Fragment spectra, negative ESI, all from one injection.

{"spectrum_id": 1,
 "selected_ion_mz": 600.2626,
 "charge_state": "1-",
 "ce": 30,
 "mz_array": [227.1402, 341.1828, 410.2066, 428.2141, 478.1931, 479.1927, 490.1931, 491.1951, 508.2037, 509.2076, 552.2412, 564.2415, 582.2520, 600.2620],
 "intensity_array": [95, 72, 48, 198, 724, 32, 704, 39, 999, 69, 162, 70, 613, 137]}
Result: Neutral losses: H2O to 582.2520. Retention time: 3.3 min.

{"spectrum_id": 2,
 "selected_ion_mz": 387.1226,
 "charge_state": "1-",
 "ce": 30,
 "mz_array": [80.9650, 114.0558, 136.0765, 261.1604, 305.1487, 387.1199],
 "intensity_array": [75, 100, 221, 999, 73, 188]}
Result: Tentative composition C16H23N2O7S-. Confidence 0.71. Retention time: 3.5 min.
Annotated peaks: 387.1199 precursor | 261.1604 C15H21N2O2- | 136.0765 C8H10NO- | 114.0558 C5H8NO2- | 80.9650 HO3S-

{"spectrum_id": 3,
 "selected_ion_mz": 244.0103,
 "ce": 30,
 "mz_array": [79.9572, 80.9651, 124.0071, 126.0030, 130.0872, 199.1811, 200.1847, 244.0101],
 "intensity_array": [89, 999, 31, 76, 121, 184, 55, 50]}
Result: Tentative composition C9H10NO3S2-. Confidence 0.68. Retention time: 3.3 min.
Candidates for C9H11NO3S2 [M-H]-, with the chance of each: 2-ethyl-3H-1,3-benzothiazole-2-sulfonic acid, CCC1(S(=O)(=O)O)Nc2ccccc2S1 (0.19) | other (0.81)
Annotated peaks: 244.0101 precursor | 80.9651 HO3S-

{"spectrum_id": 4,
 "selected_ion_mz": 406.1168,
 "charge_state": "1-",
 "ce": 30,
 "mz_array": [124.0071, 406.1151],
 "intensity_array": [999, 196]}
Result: Tentative composition C16H24NO9S-. Confidence 0.88. Retention time: 3.5 min.
Annotated peaks: 406.1151 precursor | 124.0071 C2H6NO3S-

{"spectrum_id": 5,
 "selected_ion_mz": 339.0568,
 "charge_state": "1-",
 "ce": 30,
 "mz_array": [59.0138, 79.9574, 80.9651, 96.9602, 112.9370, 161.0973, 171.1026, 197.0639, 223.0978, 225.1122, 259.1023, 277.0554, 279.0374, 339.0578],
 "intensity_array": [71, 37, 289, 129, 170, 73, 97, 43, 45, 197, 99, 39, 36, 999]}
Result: Unassigned. Retention time: 3.6 min.

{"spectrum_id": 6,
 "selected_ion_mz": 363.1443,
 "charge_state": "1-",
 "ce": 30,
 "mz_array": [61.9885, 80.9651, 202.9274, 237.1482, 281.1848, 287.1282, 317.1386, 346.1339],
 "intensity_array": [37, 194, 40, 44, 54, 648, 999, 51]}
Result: Neutral losses: CH2O2 to 317.1386. Retention time: 3.5 min.

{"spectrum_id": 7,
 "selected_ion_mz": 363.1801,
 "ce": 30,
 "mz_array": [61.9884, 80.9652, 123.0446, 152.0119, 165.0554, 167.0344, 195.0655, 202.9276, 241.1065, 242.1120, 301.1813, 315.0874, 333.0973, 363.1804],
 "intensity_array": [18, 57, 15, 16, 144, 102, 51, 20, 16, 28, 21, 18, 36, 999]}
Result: Tentative composition C20H27O6-. Confidence 0.51. Retention time: 3.6 min.
Annotated peaks: 363.1804 precursor | 195.0655 C10H11O4- | 167.0344 C8H7O4- | 165.0554 C9H9O3- | 152.0119 C7H4O4-• | 123.0446 C7H7O2-

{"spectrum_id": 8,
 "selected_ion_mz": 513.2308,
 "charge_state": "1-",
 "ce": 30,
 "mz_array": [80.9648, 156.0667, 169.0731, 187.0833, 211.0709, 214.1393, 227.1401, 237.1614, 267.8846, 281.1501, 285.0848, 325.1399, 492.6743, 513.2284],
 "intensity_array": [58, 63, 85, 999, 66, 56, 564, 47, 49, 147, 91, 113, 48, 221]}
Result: No annotation. Retention time: 3.3 min.

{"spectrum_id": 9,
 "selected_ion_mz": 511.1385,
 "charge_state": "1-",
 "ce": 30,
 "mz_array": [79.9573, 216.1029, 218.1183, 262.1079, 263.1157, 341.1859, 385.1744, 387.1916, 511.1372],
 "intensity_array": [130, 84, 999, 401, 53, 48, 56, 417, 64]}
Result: Ranked ion formulas (unconfirmed): C22H27N2O10S- (97% of fragment height). The first would be C22H28N2O10S as [M-H]-. If C22H27N2O10S-: peaks explained: 387.1916 C21H27N2O5-, 341.1859 C20H25N2O3-, 262.1079 C14H16NO4-, 218.1183 C13H16NO2-, 216.1029 C13H14NO2-. Retention time: 3.5 min.

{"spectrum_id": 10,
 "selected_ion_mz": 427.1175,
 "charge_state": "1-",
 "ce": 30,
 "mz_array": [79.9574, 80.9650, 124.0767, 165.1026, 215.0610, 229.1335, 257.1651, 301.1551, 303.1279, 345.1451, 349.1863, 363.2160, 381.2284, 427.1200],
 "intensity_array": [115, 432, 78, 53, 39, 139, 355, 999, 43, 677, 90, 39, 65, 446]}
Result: Ranked ion formulas (unconfirmed): C18H23N2O8S- (79% of fragment height). The first would be C18H24N2O8S as [M-H]-. If C18H23N2O8S-: main product ions: 345.1451 C18H21N2O5-, 301.1551 C17H21N2O3-, 257.1651 C16H21N2O-, 229.1335 C14H17N2O-, 165.1026 C9H13N2O-, 124.0767 C7H10NO-, 80.9650 HO3S-. Retention time: 3.4 min.

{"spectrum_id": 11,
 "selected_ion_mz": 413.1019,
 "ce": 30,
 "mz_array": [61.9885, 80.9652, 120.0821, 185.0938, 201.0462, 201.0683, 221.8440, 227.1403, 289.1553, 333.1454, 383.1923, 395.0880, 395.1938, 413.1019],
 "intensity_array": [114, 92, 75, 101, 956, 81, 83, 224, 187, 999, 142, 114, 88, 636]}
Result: Neutral losses: SO3 to 333.1454. Ranked ion formulas (unconfirmed): C17H21N2O8S- (55% of fragment height). Retention time: 3.3 min.

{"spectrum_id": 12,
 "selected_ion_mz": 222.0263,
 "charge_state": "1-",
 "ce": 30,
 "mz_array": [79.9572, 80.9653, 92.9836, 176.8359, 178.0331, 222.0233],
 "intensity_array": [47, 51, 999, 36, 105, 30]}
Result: Neutral losses: C5H7NO3 to 92.9836. Ranked ion formulas (unconfirmed): C7H12NO3S2- (56% of fragment height). The first would be C7H13NO3S2 as [M-H]-. If C7H12NO3S2-: main product ions: 92.9836 C2H5S2-, 80.9653 HO3S-. Retention time: 3.6 min.

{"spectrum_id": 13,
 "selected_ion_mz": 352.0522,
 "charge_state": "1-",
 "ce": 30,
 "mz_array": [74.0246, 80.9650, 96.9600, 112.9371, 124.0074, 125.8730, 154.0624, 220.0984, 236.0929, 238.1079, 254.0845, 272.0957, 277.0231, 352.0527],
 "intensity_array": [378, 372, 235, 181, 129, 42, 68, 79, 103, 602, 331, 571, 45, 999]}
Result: Neutral losses: SO3 to 272.0957. Ranked ion formulas (unconfirmed): C12H18NO7S2- (74% of fragment height). The first would be C12H19NO7S2 as [M-H]-. If C12H18NO7S2-: assigned ions: 272.0957 C12H18NO4S-, 254.0845 C12H16NO3S-, 238.1079 C12H16NO4-, 236.0929 C12H14NO4-, 124.0074 C2H6NO3S-, 112.9371 HO3S2-, 96.9600 HO4S-, 80.9650 HO3S-, 74.0246 C2H4NO2-. Retention time: 3.3 min.

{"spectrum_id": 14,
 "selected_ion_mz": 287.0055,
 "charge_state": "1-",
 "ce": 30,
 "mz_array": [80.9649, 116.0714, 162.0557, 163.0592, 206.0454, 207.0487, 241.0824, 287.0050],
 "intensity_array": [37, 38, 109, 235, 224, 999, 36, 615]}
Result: Ion formula C10H8NO7S-; adduct and structure open. What was isolated is the M+1 isotope of that ion. Retention time: 3.2 min.

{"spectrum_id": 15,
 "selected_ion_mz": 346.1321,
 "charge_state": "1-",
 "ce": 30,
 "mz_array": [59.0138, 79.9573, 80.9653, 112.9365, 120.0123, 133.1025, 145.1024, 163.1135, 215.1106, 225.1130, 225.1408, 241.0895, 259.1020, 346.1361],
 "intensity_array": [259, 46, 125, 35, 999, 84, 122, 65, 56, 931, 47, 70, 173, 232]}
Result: Ranked ion formulas (unconfirmed): C15H24NO6S- (74% of fragment height). The first would be C15H25NO6S as [M-H]-. If C15H24NO6S-: fragment formulas: 241.0895 C12H17O3S-, 225.1130 C12H17O4-, 215.1106 C11H19O2S-, 163.1135 C11H15O-, 145.1024 C11H13-, 133.1025 C10H13-, 120.0123 C3H6NO2S-, 80.9653 HO3S-, 59.0138 C2H3O2-. Retention time: 3.4 min.

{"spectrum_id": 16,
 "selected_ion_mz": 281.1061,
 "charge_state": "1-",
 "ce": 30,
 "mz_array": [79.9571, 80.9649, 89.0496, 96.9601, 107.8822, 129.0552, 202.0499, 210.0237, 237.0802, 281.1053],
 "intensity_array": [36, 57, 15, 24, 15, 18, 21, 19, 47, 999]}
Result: Ion formula C11H21O6S-; adduct and structure open. This scan alone may not settle the call. Confidence 0.94. Retention time: 3.4 min.
Annotated peaks: 281.1053 precursor | 237.0802 C9H17O5S- (C2H4O lost) | 129.0552 C6H9O3- | 96.9601 HO4S- | 80.9649 HO3S-

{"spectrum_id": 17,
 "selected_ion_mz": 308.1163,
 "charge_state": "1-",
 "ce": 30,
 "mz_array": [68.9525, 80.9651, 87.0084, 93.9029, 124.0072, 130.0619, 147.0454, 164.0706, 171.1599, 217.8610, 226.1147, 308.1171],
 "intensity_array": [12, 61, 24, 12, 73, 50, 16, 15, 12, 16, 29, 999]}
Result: Tentative composition C12H22NO6S-. This ion alone may not settle the call. Confidence 0.55. Retention time: 3.2 min.
Annotated peaks: 308.1171 precursor | 164.0706 C9H10NO2- | 147.0454 C9H7O2- | 124.0072 C2H6NO3S- | 87.0084 C3H3O3- | 80.9651 HO3S-

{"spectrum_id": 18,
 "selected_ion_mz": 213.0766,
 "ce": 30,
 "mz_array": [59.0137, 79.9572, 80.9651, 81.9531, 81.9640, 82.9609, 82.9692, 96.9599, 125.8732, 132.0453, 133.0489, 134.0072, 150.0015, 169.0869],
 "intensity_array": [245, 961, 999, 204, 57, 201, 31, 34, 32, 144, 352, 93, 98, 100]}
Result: Ion formula C10H13O5-; adduct and structure open. This scan alone may not settle the call. The spectrum may be mixed. Retention time: 3.5 min.

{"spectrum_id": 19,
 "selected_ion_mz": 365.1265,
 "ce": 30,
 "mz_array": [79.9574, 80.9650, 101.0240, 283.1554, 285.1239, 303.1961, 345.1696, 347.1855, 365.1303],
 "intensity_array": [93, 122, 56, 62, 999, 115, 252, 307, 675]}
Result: Tentative composition C15H25O8S-. This ion alone may not settle the call. The spectrum may be mixed. Retention time: 3.6 min.

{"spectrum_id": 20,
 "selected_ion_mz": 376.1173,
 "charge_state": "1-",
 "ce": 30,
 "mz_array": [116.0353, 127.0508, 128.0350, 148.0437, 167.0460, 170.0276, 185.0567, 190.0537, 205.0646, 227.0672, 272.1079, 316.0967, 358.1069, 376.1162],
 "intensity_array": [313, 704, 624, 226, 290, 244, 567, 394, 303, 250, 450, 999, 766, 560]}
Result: Neutral losses: H2O to 358.1069, C2H4O2 to 316.0967. Ranked ion formulas (unconfirmed): C14H22N3O7S- (89% of fragment height). The first would be C14H23N3O7S as [M-H]-. If C14H22N3O7S-: fragment formulas: 358.1069 C14H20N3O6S-, 316.0967 C12H18N3O5S-, 227.0672 C9H11N2O5-, 205.0646 C7H13N2O3S-, 190.0537 C7H12NO3S-, 185.0567 C7H9N2O4-, 170.0276 C7H8NO2S-, 167.0460 C7H7N2O3-, 148.0437 C5H10NO2S-, 128.0350 C5H6NO3-, 127.0508 C5H7N2O2-, 116.0353 C4H6NO3-. Retention time: 3.1 min.

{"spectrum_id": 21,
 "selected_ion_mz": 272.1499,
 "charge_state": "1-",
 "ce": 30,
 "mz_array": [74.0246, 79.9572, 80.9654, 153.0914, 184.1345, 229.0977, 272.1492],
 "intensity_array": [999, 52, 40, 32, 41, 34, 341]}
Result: Tentative composition C13H22NO5-. Likely class: Carboxylic acids and derivatives. Confidence 0.84. Retention time: 3.6 min.
Annotated peaks: 272.1492 precursor | 184.1345 C10H18NO2- (C3H4O3 lost) | 74.0246 C2H4NO2-

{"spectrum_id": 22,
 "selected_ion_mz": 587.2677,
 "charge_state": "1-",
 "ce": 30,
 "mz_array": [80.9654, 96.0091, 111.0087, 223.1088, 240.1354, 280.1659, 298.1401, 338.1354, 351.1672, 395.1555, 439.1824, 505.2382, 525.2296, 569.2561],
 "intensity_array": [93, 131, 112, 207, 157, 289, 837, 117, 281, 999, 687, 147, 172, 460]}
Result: Neutral losses: H2O to 569.2561. Ranked ion formulas (unconfirmed): C26H44N4O7PS- (97% of fragment height). Retention time: 3.4 min.

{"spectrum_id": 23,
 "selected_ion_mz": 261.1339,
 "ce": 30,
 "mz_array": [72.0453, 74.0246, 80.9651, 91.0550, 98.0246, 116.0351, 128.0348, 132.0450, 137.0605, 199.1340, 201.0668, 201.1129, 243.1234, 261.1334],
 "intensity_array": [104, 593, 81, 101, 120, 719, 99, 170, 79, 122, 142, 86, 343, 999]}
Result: Ion formula C12H21O6-; adduct and structure open. Much of the strong signal is not assigned to this ion. The spectrum may be mixed. Retention time: 3.4 min.

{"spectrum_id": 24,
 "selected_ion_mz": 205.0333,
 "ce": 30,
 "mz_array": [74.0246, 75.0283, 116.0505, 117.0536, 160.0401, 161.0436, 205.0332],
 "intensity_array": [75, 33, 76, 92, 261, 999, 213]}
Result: Ion formula C10H6NO4-; adduct and structure open. What was isolated is the M+1 isotope of that ion. Retention time: 3.1 min.

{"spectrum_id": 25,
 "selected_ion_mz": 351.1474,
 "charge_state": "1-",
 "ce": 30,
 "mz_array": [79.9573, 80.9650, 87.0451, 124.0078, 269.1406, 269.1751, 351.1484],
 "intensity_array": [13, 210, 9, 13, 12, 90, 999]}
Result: Ranked ion formulas (unconfirmed): C15H27O7S- (81% of fragment height). Retention time: 3.5 min.

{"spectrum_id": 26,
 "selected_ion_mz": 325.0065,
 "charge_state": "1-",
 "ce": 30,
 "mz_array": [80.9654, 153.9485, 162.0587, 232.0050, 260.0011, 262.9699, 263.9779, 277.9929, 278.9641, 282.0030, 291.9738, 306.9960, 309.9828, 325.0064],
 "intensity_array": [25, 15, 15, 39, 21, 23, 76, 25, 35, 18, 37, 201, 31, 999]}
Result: Tentatively Hirudonucleodisulfide b, CSc1c(C(O)CO)sc2nc3[nH]c(=O)[nH]c(=O)c3nc12 (C11H10N4O4S2, [M-H]-). Confidence 0.62. Retention time: 3.2 min.
Candidates for C11H10N4O4S2 [M-H]-, with the chance of each: Hirudonucleodisulfide b, CSc1c(C(O)CO)sc2nc3[nH]c(=O)[nH]c(=O)c3nc12 (0.62) | other (0.38)
Annotated peaks: 325.0064 precursor | 309.9828 C10H6N4O4S2-• | 306.9960 C11H7N4O3S2- (H2O lost) | 277.9929 C10H6N4O2S2-• | 80.9654 HO3S-

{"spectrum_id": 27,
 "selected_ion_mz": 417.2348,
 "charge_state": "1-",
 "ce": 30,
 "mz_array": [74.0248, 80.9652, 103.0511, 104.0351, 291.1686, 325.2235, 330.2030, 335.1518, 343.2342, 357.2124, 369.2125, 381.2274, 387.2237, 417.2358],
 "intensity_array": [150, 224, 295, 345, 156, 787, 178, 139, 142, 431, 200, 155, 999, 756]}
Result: Tentative composition C18H33N4O7-. Confidence 0.58. Retention time: 3.5 min.
Annotated peaks: 417.2358 precursor | 387.2237 C17H31N4O6- (CH2O lost) | 369.2125 C17H29N4O5- (CH4O2 lost) | 343.2342 C16H31N4O4- (C2H2O3 lost) | 330.2030 C15H28N3O5- (C3H5NO2 lost) | 325.2235 C16H29N4O3- (C2H4O4 lost) | 104.0351 C3H6NO3- | 103.0511 C3H7N2O2- | 74.0248 C2H4NO2-

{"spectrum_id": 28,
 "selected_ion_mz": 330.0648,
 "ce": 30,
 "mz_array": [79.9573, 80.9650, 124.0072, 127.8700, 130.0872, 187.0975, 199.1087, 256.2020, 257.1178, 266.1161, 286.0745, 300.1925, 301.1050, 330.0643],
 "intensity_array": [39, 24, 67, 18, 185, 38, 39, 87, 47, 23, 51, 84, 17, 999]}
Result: Neutral losses: CO2 to 286.0745. Retention time: 3.5 min.

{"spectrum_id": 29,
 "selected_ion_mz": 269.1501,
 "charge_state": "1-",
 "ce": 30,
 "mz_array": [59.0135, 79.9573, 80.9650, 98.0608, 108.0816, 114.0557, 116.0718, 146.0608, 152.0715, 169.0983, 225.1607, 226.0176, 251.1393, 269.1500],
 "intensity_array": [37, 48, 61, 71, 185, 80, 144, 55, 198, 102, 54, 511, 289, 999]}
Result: C13H21N2O4-; most likely C13H22N2O4 as [M-H]-. No structure assigned. Confidence 0.97. Retention time: 3.2 min.
Candidates for C13H22N2O4 [M-H]-, with the chance of each: O=C(O)CCCCN=CCC=NCCCCC(=O)O (in silico) (0.12) | CC(CCC(=O)O)N=CC=CNC(C)CCC(=O)O (in silico) (0.03) | other (0.85)
Annotated peaks: 269.1500 precursor | 251.1393 C13H19N2O3- (H2O lost) | 225.1607 C12H21N2O2- (CO2 lost) | 169.0983 C8H13N2O2- | 152.0715 C8H10NO2- | 146.0608 C9H8NO- | 116.0718 C5H10NO2- | 114.0557 C5H8NO2- | 108.0816 C7H10N- | 98.0608 C5H8NO- | 59.0135 C2H3O2-

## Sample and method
Source: Mus musculus
Acquired on: Thermo Orbitrap Exploris 120
Extract: 80% methanol-water
Material: ileal contents
Time: 8 weeks
Dose: 0 mg/kg
Treatment: saline control (gavage)
Strain: C57BL/6J
Study: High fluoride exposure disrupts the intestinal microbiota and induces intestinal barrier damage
